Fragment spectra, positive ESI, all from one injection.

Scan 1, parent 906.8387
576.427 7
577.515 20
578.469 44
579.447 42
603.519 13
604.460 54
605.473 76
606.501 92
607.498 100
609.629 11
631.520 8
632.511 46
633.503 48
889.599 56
Tentative composition C57H112NO6+. This scan alone may not settle the call. Much of the strong signal is not assigned to this ion. Eluted at 26.8 min.

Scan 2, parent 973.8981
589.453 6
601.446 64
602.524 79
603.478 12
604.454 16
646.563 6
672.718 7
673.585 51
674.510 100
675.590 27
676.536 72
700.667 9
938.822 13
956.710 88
Tentative composition C62H118NO6+. What was isolated is the M+1 isotope of that ion. Eluted at 29.3 min.

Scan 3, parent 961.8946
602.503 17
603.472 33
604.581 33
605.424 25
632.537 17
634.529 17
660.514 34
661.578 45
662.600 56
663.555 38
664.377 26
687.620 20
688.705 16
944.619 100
Tentative composition C61H118NO6+. What was isolated is the M+1 isotope of that ion. Eluted at 28.5 min.

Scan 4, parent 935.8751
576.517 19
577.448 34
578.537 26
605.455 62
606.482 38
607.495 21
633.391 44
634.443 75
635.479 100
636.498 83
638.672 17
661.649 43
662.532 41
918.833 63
Tentative composition C59H116NO6+. What was isolated is the M+1 isotope of that ion. Eluted at 28.6 min.

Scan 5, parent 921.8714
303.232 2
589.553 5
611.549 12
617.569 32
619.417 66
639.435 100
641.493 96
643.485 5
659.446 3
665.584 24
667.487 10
Tentative composition C58H114NO6+. What was isolated is the M+1 isotope of that ion. Eluted at 29.1 min.

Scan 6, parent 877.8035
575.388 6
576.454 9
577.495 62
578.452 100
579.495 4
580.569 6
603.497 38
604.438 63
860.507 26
Tentative composition C55H106NO6+. What was isolated is the M+1 isotope of that ion. Eluted at 26.8 min.

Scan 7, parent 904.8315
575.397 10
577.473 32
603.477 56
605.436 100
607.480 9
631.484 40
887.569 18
Tentative composition C57H110NO6+. Much of the strong signal is not assigned to this ion. Eluted at 27.1 min.

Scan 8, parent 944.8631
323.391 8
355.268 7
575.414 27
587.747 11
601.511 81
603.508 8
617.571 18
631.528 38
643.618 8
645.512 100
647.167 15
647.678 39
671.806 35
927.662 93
Tentative composition C60H114NO6+. Much of the strong signal is not assigned to this ion. Eluted at 27.9 min.

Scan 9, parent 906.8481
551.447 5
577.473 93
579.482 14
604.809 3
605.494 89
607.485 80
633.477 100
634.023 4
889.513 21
Tentative composition C57H112NO6+. Much of the strong signal is not assigned to this ion. Eluted at 28.2 min.

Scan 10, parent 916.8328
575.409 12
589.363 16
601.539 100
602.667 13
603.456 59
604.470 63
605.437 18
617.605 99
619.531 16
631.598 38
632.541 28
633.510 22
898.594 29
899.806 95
Tentative composition C58H110NO6+. Eluted at 27.0 min.
Assigned peaks: 899.806 C58H107O6+ (loss of NH3) | 633.510 C39H69O6+ | 631.598 C42H79O3+ | 619.531 C39H71O5+ | 601.539 C36H73O6+

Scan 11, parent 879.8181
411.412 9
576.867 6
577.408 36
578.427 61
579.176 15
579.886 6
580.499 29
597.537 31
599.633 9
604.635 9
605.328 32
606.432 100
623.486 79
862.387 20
Tentative composition C55H108NO6+. What was isolated is the M+1 isotope of that ion. Eluted at 26.8 min.

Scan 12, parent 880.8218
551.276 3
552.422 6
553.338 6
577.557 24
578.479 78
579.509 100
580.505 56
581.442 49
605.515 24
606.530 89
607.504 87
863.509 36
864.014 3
Tentative composition C55H108NO6+. What was isolated is the M+2 isotope of that ion. Eluted at 27.1 min.

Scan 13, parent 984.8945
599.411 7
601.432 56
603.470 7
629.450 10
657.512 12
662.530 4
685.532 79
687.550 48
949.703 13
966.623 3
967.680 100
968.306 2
Tentative composition C63H118NO6+. Much of the strong signal is not assigned to this ion. Eluted at 28.0 min.

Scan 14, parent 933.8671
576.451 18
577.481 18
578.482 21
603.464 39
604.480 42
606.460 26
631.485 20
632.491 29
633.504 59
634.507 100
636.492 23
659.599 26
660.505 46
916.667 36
Tentative composition C59H114NO6+. What was isolated is the M+1 isotope of that ion. Eluted at 28.4 min.

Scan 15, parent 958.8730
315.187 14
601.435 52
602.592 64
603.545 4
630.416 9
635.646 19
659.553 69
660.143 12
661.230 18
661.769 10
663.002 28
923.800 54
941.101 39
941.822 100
Tentative composition C61H116NO6+. This scan alone may not settle the call. Much of the strong signal is not assigned to this ion. Eluted at 27.3 min.

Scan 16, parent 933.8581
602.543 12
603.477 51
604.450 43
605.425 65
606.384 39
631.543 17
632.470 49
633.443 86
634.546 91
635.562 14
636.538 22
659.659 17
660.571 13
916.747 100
Tentative composition C59H114NO6+. What was isolated is the M+1 isotope of that ion. Eluted at 27.2 min.

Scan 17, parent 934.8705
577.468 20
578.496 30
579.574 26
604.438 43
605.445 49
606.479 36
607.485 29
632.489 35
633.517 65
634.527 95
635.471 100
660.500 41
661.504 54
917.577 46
Tentative composition C59H114NO6+. What was isolated is the M+2 isotope of that ion. Eluted at 28.0 min.

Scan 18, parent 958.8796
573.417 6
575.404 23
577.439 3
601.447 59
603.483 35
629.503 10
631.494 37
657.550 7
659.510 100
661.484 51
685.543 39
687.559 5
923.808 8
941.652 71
Tentative composition C61H116NO6+. This scan alone may not settle the call. Much of the strong signal is not assigned to this ion. Eluted at 28.4 min.

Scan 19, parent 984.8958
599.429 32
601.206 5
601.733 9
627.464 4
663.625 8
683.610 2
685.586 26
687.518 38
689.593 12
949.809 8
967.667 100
Tentative composition C63H118NO6+. Much of the strong signal is not assigned to this ion. Eluted at 29.1 min.

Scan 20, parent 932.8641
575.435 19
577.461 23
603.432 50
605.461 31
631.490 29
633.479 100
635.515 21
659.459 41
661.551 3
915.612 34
Ion formula C59H114NO6+; adduct and structure open. This scan alone may not settle the call. Much of the strong signal is not assigned to this ion. Eluted at 28.3 min.

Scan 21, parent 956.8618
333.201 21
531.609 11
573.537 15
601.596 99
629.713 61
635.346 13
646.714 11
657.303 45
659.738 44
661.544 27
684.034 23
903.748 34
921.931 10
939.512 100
Tentative composition C61H114NO6+. Eluted at 26.8 min.

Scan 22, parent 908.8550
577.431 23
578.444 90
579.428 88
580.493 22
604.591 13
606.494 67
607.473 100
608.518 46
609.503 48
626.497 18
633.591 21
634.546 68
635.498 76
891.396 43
Tentative composition C57H112NO6+. What was isolated is the M+2 isotope of that ion. Eluted at 28.8 min.

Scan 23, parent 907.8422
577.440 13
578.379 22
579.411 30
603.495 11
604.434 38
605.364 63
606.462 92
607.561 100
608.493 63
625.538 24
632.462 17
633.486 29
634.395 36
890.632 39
Tentative composition C57H112NO6+. What was isolated is the M+1 isotope of that ion. Eluted at 27.2 min.

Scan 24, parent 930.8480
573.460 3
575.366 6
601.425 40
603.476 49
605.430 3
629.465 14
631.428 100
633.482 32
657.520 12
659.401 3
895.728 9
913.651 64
Tentative composition C59H112NO6+. Much of the strong signal is not assigned to this ion. Eluted at 27.7 min.

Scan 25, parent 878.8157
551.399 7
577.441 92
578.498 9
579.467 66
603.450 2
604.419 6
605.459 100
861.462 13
Tentative composition C55H108NO6+. Much of the strong signal is not assigned to this ion. Eluted at 26.9 min.

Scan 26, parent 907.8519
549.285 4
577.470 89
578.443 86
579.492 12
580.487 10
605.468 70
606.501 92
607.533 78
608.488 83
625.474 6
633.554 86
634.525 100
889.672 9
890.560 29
Tentative composition C57H112NO6+. What was isolated is the M+1 isotope of that ion. Eluted at 28.8 min.

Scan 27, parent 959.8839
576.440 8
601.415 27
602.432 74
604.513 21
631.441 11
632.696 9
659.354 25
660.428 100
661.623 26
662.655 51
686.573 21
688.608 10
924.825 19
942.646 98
Tentative composition C61H116NO6+. What was isolated is the M+1 isotope of that ion. Eluted at 28.9 min.

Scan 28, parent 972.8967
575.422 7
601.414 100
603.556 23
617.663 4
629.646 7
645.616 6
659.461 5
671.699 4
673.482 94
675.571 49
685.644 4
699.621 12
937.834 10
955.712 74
Tentative composition C62H118NO6+. Much of the strong signal is not assigned to this ion. Eluted at 29.2 min.

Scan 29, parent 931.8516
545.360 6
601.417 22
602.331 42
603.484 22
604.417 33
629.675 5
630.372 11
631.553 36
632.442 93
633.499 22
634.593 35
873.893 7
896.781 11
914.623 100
Tentative composition C59H112NO6+. What was isolated is the M+1 isotope of that ion. Eluted at 27.7 min.

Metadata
Sample origin: Mus musculus
Instrument: LTQ-FT Thermo Scientific
Study design: Lipid droplets were isolated from hepatocytes of mice that were fed normal chow, fasted, or fed a high-fat diet. Lipidomic profiles of triacylglycerols and phospholipids were compared to see how nutritional stress changes the lipid droplet lipidome.
Treatment: fasted, normal chow diet
Method: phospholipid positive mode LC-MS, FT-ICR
Material: hepatocyte lipid droplets
Genotype: wild type
Title: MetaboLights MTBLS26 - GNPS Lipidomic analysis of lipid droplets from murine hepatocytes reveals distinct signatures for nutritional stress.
